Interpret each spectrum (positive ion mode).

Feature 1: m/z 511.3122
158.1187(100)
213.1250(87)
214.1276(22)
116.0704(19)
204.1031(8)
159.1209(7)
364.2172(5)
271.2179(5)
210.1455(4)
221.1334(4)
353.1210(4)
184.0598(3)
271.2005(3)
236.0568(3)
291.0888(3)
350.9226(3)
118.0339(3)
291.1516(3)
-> Likely formula C25H42N4O7 ([M+H]+, ion C25H43N4O7+). RT = 3.2 min

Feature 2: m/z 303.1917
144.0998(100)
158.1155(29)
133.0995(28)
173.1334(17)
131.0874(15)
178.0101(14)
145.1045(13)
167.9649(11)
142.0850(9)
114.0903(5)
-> Ion formula probably C14H27N2O5+. The call may need more than this one scan. Some main peaks are unassigned, so the spectrum may be mixed. RT = 2.4 min

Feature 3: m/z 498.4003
453.3434(100) C23H49O8+ (C2H7N lost)
435.3323(44) C23H47O7+ (C2H9NO lost)
210.1500(24) C12H20NO2+
454.3458(22)
209.1630(15)
182.1544(13) C11H20NO+
226.1876(9)
436.3401(8)
336.2317(7)
326.2796(5)
455.3497(5)
227.1763(4)
100.1125(4)
453.2834(4)
418.3191(3)
211.1487(3)
356.2552(3)
327.2842(3)
-> Ion formula probably C25H56NO8+. The call may need more than this one scan. RT = 3.2 min

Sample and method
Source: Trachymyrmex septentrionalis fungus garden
Mass spectrometer: maXis
Preparation in this study: Fungus garden extracted with DCM:MeOH 2:1; UPLC on Kinetex 1.7 um C18 column (50x2.1 mm) with maXis Q-TOF (Bruker) ESI MS/MS.
Sample: material: fungus garden; method: C18 UHPLC, maXis Q-TOF ESI; extract: DCM:MeOH 2:1
Data set: 20180213 NSF FGA metadata MassIVE
MassIVE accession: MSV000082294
